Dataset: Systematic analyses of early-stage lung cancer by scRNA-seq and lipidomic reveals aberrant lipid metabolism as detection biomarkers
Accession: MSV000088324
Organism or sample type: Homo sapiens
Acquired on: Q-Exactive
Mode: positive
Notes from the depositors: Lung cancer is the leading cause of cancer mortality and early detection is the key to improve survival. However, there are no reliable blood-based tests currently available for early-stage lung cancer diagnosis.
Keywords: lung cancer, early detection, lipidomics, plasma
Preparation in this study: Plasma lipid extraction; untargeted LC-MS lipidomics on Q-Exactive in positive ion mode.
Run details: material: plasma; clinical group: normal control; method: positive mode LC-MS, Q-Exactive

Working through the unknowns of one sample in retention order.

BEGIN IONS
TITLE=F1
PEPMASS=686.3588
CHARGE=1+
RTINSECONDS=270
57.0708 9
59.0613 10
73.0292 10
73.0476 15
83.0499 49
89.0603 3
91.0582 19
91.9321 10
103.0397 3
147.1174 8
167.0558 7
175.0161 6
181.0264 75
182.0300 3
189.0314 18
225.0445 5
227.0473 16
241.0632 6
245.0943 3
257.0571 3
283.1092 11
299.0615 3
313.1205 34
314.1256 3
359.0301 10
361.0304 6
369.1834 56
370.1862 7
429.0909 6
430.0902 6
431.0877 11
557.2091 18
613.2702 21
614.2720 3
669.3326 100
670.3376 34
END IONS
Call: Best ion formula, uncertain: C34H58NO9P2+. (p = 0.67).
Peak assignments: 669.3326 C34H55O9P2+ (loss of NH3); 613.2702 C30H47O9P2+ (loss of C4H11N); 557.2091 C26H39O9P2+ (loss of C8H19N); 429.0909 C18H23O8P2+; 369.1834 C19H30O5P+; 313.1205 C15H22O5P+; 283.1092 C14H20O4P+; 241.0632 C11H14O4P+; 227.0473 C10H12O4P+; 225.0445 C7H15O4P2+; 189.0314 C7H10O4P+; 181.0264 C5H10O5P+; 175.0161 C6H8O4P+; 167.0558 C5H11O6+; 147.1174 C11H15+; 83.0499 C5H7O+; 73.0292 C3H5O2+; 57.0708 C4H9+

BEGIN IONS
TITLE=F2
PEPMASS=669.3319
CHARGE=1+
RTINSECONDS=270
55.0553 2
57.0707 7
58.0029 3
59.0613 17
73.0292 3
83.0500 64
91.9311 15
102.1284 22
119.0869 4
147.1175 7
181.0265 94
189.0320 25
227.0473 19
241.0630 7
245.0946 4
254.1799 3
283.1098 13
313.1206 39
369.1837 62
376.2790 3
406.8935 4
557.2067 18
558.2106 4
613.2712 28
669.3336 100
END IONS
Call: C34H55O9P2+; most likely C34H54O9P2 as [M+H]+. No structure assigned. A better scan would help confirm this. (p = 0.78).
Candidates for C34H54O9P2 [M+H]+, with the chance of each: 0.14 COP(=O)(OCC1(CO)COP(=O)(Oc2ccc(C(C)(C)C)cc2C(C)(C)C)OC1)Oc1ccc(C(C)(C)C)cc1C(C)(C)C (in silico); 0.86 other
Peak assignments: 669.3336 C34H55O9P2+ (precursor); 613.2712 C30H47O9P2+ (loss of C4H8); 557.2067 C26H39O9P2+ (loss of C8H16); 369.1837 C19H30O5P+; 313.1206 C15H22O5P+; 283.1098 C14H20O4P+; 241.0630 C11H14O4P+; 227.0473 C10H12O4P+; 189.0320 C7H10O4P+; 181.0265 C5H10O5P+; 147.1175 C11H15+; 83.0500 C5H7O+; 57.0707 C4H9+

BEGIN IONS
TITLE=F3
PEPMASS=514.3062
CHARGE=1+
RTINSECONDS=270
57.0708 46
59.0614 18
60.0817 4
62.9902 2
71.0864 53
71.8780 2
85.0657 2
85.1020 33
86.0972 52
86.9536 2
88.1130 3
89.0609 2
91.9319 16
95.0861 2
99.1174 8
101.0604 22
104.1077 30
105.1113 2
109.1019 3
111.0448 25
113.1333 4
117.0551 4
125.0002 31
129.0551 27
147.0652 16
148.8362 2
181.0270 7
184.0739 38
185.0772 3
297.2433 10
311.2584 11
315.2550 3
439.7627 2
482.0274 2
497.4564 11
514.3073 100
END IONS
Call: Fragments with one fitting formula: 117.0551 C5H9O3+, 113.1333 C8H17+, 109.1019 C8H13+, 104.1077 C5H14NO+, 99.1174 C7H15+, 88.1130 C5H14N+, 86.0972 C5H12N+, 85.1020 C6H13+, 71.0864 C5H11+, 60.0817 C3H10N+, 59.0614 C2H7N2+, 57.0708 C4H9+.

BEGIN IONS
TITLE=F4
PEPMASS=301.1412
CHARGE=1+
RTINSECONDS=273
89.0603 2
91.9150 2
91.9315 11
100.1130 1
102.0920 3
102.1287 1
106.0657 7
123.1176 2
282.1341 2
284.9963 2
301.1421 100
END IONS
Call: Fragments with one fitting formula: 123.1176 C9H15+, 106.0657 C7H8N+, 102.1287 C6H16N+, 100.1130 C6H14N+, 89.0603 C4H9O2+.

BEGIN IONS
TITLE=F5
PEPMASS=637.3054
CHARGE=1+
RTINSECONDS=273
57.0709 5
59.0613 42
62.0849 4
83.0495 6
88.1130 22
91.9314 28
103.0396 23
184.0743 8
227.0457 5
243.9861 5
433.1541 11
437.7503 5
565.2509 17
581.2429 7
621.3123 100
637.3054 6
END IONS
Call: Best ion formula, uncertain: C23H46N6NaO13+. A better scan would help confirm this.

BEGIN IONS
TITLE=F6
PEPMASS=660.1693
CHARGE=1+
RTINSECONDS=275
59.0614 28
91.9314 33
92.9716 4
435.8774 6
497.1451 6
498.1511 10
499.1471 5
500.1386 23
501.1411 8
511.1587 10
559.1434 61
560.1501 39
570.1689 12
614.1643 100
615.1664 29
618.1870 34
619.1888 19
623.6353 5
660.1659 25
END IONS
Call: Losses from the precursor: CH2O2 to 614.1643. Fragments with one fitting formula: 59.0614 C2H7N2+.

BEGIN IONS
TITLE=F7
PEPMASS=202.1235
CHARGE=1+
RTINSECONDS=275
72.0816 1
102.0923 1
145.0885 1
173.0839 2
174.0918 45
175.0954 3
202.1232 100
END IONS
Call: [M+H]+ of C13H15NO; best candidate, uncertain: 6-ethoxy-2,4-dimethylquinoline, CCOc1ccc2nc(C)cc(C)c2c1. (p = 0.67).
Candidates for C13H15NO [M+H]+, with the chance of each: 0.67 6-ethoxy-2,4-dimethylquinoline, CCOc1ccc2nc(C)cc(C)c2c1; 0.33 other
Peak assignments: 202.1232 C13H16NO+ (precursor); 174.0918 C11H12NO+ (loss of C2H4)

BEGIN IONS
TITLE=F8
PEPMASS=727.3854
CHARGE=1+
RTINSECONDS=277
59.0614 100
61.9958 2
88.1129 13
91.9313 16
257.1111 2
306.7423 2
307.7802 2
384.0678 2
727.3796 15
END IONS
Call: Fragments with one fitting formula: 88.1129 C5H14N+, 59.0614 C2H7N2+.

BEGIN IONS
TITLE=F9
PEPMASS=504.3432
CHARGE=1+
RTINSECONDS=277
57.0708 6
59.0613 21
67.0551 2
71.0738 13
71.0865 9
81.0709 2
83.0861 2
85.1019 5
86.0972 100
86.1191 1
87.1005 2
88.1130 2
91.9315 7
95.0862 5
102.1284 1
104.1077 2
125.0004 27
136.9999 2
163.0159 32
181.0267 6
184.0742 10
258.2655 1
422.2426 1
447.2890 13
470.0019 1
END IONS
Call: Best ion formula, uncertain: C26H51NO6P+. This ion alone may not settle the call. (p = 0.62).
Peak assignments: 447.2890 C23H44O6P+ (loss of C3H7N); 181.0267 C5H10O5P+; 163.0159 C5H8O4P+; 125.0004 C2H6O4P+; 95.0862 C7H11+; 86.0972 C5H12N+; 85.1019 C6H13+; 71.0865 C5H11+; 57.0708 C4H9+

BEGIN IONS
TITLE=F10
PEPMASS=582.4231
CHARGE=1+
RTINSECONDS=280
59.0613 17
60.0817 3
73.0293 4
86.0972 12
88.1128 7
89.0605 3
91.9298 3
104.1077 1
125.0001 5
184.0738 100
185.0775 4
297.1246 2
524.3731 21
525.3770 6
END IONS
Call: Fragments with one fitting formula: 88.1128 C5H14N+, 86.0972 C5H12N+, 59.0613 C2H7N2+.

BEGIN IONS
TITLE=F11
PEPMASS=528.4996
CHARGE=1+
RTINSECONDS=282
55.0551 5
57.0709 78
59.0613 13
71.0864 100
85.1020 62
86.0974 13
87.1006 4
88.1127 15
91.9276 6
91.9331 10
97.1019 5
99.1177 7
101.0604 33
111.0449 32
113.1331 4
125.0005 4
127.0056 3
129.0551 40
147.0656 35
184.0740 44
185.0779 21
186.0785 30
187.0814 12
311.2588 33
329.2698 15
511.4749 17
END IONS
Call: Losses from the precursor: NH3 to 511.4749. Formula candidates: C32H66NO4+, score 0.80. Assuming C32H66NO4+: fragments: 511.4749 C32H63O4+, 329.2698 C19H37O4+, 147.0656 C6H11O4+, 129.0551 C6H9O3+, 113.1331 C8H17+, 111.0449 C6H7O2+, 101.0604 C5H9O2+, 99.1177 C7H15+, 97.1019 C7H13+, 85.1020 C6H13+, 71.0864 C5H11+, 57.0709 C4H9+, 55.0551 C4H7+.

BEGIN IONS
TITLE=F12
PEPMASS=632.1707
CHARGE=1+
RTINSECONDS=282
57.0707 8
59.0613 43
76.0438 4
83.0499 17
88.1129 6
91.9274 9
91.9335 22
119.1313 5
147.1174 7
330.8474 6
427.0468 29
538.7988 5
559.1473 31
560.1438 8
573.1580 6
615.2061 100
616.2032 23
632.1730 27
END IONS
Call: Fragments with one fitting formula: 88.1129 C5H14N+, 59.0613 C2H7N2+, 57.0707 C4H9+.

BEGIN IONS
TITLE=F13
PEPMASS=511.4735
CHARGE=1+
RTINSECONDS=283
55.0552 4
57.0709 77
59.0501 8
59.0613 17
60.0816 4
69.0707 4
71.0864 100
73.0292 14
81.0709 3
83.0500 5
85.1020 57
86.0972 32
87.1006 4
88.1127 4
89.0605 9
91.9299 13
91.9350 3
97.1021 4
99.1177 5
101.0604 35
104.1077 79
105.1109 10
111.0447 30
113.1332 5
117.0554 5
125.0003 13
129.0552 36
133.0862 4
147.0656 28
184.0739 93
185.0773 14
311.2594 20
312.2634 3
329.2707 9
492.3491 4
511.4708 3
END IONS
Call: Fragments with one fitting formula: 113.1332 C8H17+, 104.1077 C5H14NO+, 89.0605 C4H9O2+, 86.0972 C5H12N+, 85.1020 C6H13+, 73.0292 C3H5O2+, 71.0864 C5H11+, 59.0613 C2H7N2+, 59.0501 C3H7O+, 57.0709 C4H9+.

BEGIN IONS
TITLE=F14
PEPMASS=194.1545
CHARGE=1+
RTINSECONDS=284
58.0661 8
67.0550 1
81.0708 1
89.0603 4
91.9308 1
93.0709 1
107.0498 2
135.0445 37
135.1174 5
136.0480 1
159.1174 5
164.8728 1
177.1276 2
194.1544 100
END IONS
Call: C12H20NO+; most likely C12H19NO as [M+H]+. No structure assigned.

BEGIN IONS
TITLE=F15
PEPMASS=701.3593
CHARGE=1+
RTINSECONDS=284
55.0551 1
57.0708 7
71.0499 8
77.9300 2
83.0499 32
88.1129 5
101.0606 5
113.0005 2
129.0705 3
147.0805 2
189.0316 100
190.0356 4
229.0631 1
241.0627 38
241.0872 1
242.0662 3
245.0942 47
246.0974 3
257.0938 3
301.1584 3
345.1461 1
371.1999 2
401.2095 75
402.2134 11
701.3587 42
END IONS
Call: Best ion formula, uncertain: C35H59O10P2+. (p = 0.75).
Peak assignments: 701.3587 C35H59O10P2+ (precursor); 401.2095 C20H34O6P+; 245.0942 C11H18O4P+; 241.0627 C11H14O4P+; 189.0316 C7H10O4P+; 101.0606 C5H9O2+; 83.0499 C5H7O+; 71.0499 C4H7O+; 57.0708 C4H9+

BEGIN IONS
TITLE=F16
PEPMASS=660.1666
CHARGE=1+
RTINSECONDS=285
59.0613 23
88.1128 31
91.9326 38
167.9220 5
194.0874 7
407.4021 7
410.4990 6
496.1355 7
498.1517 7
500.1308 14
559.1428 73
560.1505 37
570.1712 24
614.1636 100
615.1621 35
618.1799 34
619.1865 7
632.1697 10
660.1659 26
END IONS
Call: Losses from the precursor: CH2O2 to 614.1636. Fragments with one fitting formula: 88.1128 C5H14N+, 59.0613 C2H7N2+.
